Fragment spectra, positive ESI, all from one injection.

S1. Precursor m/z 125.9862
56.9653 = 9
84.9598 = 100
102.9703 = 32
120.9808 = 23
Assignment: Reads as calcium adduct ion (CaC3H4NO2+). tR 1.6 min.

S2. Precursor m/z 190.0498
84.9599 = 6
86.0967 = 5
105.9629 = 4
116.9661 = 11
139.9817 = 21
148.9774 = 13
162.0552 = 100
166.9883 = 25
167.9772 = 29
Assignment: Tentatively Kynurenic acid, O=C(O)c1cc(=O)c2ccccc2[nH]1 (C10H7NO3, [M+H]+). tR 1.5 min.
Ranked candidates for C10H7NO3 [M+H]+: Kynurenic acid, O=C(O)c1cc(=O)c2ccccc2[nH]1 0.53 | none of these 0.47
Peaks: 162.0552 C9H8NO2+ (loss of CO)

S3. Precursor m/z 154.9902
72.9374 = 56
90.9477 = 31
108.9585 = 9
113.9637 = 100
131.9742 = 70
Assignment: Likely inorganic or metal-containing ion. tR 1.7 min.

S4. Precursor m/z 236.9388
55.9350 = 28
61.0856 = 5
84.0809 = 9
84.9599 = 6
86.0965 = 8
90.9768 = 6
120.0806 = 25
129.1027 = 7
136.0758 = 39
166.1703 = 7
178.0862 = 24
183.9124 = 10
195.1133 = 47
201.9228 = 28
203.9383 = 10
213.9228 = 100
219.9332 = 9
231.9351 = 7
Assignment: Likely inorganic or metal-containing ion. tR 1.7 min.

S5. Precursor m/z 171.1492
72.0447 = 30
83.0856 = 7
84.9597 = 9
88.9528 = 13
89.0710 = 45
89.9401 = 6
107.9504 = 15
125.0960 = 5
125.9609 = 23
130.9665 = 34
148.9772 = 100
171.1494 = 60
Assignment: Tentative composition C9H19N2O+. Some main peaks are unassigned, so the spectrum may be mixed. tR 1.6 min.

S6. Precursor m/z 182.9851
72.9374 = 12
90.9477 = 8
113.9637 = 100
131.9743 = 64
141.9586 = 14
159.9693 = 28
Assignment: Likely inorganic or metal-containing ion. tR 1.6 min.

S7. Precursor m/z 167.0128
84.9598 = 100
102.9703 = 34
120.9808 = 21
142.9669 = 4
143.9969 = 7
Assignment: Likely inorganic or metal-containing ion. tR 1.6 min.

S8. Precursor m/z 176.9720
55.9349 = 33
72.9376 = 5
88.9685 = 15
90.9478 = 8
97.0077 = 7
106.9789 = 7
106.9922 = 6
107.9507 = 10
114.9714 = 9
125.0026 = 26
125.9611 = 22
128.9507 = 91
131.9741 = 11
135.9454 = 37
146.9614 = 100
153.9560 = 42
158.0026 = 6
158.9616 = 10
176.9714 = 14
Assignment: Likely inorganic or metal-containing ion. tR 1.6 min.

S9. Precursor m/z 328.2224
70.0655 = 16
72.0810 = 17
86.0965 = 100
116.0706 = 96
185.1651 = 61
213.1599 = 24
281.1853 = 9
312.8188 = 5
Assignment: Tentatively Leu-Val-Pro, CC(C)CC(N)C(=O)NC(C(=O)N1CCCC1C(=O)O)C(C)C or a related isomer (C16H29N3O4, [M+H]+). tR 1.5 min.
Ranked candidates for C16H29N3O4 [M+H]+: Ile-Val-Pro, CCC(C)C(N)C(=O)NC(C(=O)N1CCCC1C(=O)O)C(C)C 0.10 | Val-Ile-Pro, CCC(C)C(NC(=O)C(N)C(C)C)C(=O)N1CCCC1C(=O)O 0.08 | Leu-Val-Pro, CC(C)CC(N)C(=O)NC(C(=O)N1CCCC1C(=O)O)C(C)C 0.06 | Val-Leu-Pro, CC(C)CC(NC(=O)C(N)C(C)C)C(=O)N1CCCC1C(=O)O 0.04 | none of these 0.72
Peaks: 70.0655 C4H8N+ | 72.0810 C4H10N+ | 86.0965 C5H12N+ | 116.0706 C5H10NO2+ | 185.1651 C10H21N2O+ (loss of C6H9NO3) | 213.1599 C11H21N2O2+ (loss of C5H9NO2) | 281.1853 C15H25N2O3+ (loss of CH5NO)

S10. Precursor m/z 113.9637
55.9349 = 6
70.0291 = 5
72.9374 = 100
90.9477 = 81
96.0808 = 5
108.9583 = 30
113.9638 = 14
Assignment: Reads as iron adduct ion (FeC2H4NO+). tR 1.6 min.

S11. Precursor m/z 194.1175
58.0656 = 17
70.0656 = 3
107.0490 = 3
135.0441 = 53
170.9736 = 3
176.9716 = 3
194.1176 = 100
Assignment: Tentatively (4-carboxyphenyl)methyl-trimethylazanium, C[N+](C)(C)Cc1ccc(C(=O)O)cc1 (C11H16NO2, [M]+). tR 1.6 min.
Ranked candidates for C11H16NO2 [M]+: (4-carboxyphenyl)methyl-trimethylazanium, C[N+](C)(C)Cc1ccc(C(=O)O)cc1 0.56 | (3-carboxyphenyl)methyl-trimethylazanium, C[N+](C)(C)Cc1cccc(C(=O)O)c1 0.06 | none of these 0.38
Peaks: 58.0656 C3H8N+ (loss of C8H8O2) | 70.0656 C4H8N+ (loss of C7H8O2) | 107.0490 C7H7O+ (loss of C4H9NO) | 135.0441 C8H7O2+ (loss of C3H9N) | 194.1176 C11H16NO2+ (precursor)

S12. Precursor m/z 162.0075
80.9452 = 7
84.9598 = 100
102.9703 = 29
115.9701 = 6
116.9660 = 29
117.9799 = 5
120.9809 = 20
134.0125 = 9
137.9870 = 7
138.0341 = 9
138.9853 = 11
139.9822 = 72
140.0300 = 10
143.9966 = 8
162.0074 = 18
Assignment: Likely inorganic or metal-containing ion. tR 1.6 min.

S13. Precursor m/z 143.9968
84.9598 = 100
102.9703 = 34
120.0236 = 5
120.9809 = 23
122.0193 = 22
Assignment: Likely inorganic or metal-containing ion. tR 1.7 min.

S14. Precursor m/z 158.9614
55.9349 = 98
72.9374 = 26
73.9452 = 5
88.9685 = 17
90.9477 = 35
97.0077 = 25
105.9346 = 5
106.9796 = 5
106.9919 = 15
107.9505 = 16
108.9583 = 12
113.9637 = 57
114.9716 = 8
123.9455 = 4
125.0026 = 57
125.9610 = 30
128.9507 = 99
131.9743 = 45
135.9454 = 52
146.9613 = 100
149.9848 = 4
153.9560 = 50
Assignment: Likely inorganic or metal-containing ion. tR 1.6 min.

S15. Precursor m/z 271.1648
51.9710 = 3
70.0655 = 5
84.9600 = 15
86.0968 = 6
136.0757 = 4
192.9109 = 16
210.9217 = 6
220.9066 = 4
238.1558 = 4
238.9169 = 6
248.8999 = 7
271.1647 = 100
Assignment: Ion formula C13H23N2O4+; adduct and structure open. Another ion of the same compound would help confirm this. tR 1.5 min.

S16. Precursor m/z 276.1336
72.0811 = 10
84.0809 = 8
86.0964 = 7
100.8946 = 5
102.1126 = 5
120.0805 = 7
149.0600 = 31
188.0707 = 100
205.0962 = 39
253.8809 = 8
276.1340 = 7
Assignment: Tentatively Alanyl-tryptophan, CC(N)C(=O)NC(Cc1c[nH]c2ccccc12)C(=O)O or a related isomer (C14H17N3O3, [M+H]+). A better scan would help confirm this. tR 1.5 min.
Ranked candidates for C14H17N3O3 [M+H]+: Alanyl-tryptophan, CC(N)C(=O)NC(Cc1c[nH]c2ccccc12)C(=O)O 0.68 | none of these 0.32
Peaks: 72.0811 C4H10N+ | 84.0809 C5H10N+ (loss of C9H8N2O3) | 86.0964 C5H12N+ (loss of C9H6N2O3) | 120.0805 C8H10N+ (loss of C6H8N2O3) | 149.0600 C9H9O2+ (loss of C5H9N3O) | 188.0707 C11H10NO2+ (loss of C3H8N2O) | 205.0962 C11H13N2O2+ (loss of C3H5NO) | 276.1340 C14H18N3O3+ (precursor)

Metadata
Source: Rattus norvegicus
Acquired on: maXis
Preparation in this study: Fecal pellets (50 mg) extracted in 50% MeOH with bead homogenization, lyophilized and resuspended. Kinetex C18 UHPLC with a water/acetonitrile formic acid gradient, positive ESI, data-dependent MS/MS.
Material: feces
Method: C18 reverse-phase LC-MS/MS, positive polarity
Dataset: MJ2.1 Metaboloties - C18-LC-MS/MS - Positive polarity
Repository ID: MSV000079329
